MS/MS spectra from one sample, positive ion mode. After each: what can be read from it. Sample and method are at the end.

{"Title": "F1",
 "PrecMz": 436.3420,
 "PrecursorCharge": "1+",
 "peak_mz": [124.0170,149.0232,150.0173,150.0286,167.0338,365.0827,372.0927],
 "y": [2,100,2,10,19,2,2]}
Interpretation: Ion C26H46NO4+, likely [M+NH4]+ of C26H42O4; structure open. Likely class: Benzene and substituted derivatives. Observed at 1.8 min.
Peak assignments: 149.0232 = C8H5O3+ | 167.0338 = C8H7O4+
Ranked candidates for C26H42O4 [M+NH4]+: Dinonyl phthalate, CCCCCCCCCOC(=O)c1ccccc1C(=O)OCCCCCCCCC 0.10 | dinonan-2-yl benzene-1,3-dicarboxylate, CCCCCCCC(C)OC(=O)c1cccc(C(=O)OC(C)CCCCCCC)c1 0.03 | Di(2,6-dimethyl-4-heptyl) phthalate, CC(C)CC(CC(C)C)OC(=O)c1ccccc1C(=O)OC(CC(C)C)CC(C)C 0.03 | none of these 0.84

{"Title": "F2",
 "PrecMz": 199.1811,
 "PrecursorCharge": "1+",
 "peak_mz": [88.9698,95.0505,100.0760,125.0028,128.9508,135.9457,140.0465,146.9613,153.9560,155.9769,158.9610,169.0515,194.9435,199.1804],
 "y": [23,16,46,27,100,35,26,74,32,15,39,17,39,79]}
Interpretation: Small ions: 100.0760 C5H10NO+. Observed at 1.8 min.

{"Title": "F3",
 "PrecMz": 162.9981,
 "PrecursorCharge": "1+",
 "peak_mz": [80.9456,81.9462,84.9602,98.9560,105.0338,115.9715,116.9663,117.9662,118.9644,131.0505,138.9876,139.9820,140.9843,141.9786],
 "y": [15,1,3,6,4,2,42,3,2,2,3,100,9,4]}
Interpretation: Reads as inorganic or metal-containing ion. Observed at 1.9 min.

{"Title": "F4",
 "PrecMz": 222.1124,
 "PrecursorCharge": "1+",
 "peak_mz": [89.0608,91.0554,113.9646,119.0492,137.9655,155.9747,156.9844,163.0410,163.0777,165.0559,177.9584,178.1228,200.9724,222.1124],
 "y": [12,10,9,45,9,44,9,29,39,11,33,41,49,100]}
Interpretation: Composition C12H16NO3+; not identified further. Observed at 1.8 min.

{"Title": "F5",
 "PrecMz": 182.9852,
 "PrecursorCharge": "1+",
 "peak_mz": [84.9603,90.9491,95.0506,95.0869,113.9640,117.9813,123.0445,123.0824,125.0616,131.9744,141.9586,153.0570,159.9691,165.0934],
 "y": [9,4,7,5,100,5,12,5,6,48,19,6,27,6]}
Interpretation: Reads as iron adduct ion (FeC5H7N2O2+). This scan alone may not settle the call. Observed at 1.8 min.

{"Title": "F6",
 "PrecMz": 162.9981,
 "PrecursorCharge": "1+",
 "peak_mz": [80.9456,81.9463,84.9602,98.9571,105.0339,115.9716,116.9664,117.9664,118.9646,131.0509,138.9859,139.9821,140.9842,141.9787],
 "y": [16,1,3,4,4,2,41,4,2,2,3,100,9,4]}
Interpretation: Reads as inorganic or metal-containing ion. Observed at 1.8 min.

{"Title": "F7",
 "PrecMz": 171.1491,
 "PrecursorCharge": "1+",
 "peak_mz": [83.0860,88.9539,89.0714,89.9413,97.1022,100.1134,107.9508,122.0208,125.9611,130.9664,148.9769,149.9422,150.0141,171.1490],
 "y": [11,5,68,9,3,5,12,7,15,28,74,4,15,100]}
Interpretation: Composition C9H19N2O+; not identified further. This scan alone may not settle the call. Observed at 1.7 min.

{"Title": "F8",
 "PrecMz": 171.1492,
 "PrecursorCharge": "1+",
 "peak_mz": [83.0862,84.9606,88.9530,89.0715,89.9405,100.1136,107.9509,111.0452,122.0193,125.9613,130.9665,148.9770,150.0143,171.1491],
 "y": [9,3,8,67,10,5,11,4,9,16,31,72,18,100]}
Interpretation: Ion formula probably C9H19N2O+. Observed at 1.8 min.

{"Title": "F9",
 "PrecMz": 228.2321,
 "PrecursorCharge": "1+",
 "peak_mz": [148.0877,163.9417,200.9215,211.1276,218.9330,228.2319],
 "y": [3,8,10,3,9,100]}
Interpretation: Reads as inorganic or metal-containing ion. This scan alone may not settle the call. Observed at 1.7 min.

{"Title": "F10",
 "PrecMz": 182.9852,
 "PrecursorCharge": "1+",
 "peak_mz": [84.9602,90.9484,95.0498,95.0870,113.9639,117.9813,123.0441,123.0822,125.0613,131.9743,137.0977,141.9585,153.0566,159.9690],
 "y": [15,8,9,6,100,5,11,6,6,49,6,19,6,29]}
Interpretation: Reads as iron adduct ion (FeC5H7N2O2+). This scan alone may not settle the call. Observed at 1.9 min.

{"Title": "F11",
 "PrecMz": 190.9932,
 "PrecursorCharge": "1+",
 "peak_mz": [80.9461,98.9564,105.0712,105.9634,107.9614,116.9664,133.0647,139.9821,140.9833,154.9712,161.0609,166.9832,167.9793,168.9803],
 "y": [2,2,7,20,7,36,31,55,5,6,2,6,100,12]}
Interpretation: Reads as inorganic or metal-containing ion. Observed at 1.7 min.

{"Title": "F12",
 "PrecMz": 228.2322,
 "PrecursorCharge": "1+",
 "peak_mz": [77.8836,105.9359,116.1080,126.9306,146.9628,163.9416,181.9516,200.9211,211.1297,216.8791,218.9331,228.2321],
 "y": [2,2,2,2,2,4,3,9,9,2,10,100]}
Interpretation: Reads as inorganic or metal-containing ion. This scan alone may not settle the call. Observed at 1.8 min.

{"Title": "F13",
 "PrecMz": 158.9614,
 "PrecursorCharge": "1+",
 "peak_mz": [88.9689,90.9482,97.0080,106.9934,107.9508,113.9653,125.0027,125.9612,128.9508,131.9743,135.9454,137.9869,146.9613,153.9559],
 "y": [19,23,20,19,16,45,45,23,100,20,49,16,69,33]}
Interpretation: Reads as inorganic or metal-containing ion. Observed at 1.8 min.

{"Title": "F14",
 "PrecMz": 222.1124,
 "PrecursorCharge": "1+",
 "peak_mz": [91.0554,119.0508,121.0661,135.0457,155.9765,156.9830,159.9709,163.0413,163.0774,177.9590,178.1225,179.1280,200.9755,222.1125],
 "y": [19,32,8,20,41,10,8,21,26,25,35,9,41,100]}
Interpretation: Composition C12H16NO3+; not identified further. This scan alone may not settle the call. Some main peaks are unassigned, so the spectrum may be mixed. Observed at 1.9 min.

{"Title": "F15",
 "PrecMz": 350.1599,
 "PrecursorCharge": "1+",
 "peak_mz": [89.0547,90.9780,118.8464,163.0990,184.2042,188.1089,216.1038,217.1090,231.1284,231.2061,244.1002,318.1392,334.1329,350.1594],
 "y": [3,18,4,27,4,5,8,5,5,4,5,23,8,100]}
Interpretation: Composition C18H24NO6+; not identified further. This scan alone may not settle the call. Observed at 1.9 min.

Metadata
Instrument: Orbitrap (Q-Exactive)
Preparation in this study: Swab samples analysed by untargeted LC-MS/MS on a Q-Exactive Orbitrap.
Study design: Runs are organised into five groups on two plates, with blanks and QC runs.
Run type: pooled QC
